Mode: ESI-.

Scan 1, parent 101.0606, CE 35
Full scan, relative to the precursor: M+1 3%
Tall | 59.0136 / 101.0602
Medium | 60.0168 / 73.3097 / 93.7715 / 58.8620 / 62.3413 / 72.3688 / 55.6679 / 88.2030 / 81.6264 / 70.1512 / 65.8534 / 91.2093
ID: C5H9O2-; most likely C5H10O2 as [M-H]-. No structure assigned. Much of the strong signal is not assigned to this ion. RT 20.8 min.

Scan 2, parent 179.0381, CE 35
Tall | 59.0135 [C2H3O2-]
Medium | 173.5544 / 73.5293
Short | 116.3669 / 139.2895 / 70.1659 / 66.0785 / 55.6394 / 72.3951 / 66.2698 / 69.6122
ID: C6H11O4S-; most likely C6H12O4S as [M-H]-. No structure assigned. This scan alone may not settle the call. Estimated probability 0.79. RT 20.9 min.

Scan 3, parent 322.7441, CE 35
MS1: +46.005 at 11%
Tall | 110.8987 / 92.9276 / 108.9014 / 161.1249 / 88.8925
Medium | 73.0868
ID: Likely inorganic or metal-containing ion. This scan alone may not settle the call. Estimated probability 0.78. RT 20.9 min.

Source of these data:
Source: Vibrio cholerae
MS platform: Thermo Fusion Orbitrap
Strain: N16961 background
Material: bacterial cells
Method: hilic neg
Sample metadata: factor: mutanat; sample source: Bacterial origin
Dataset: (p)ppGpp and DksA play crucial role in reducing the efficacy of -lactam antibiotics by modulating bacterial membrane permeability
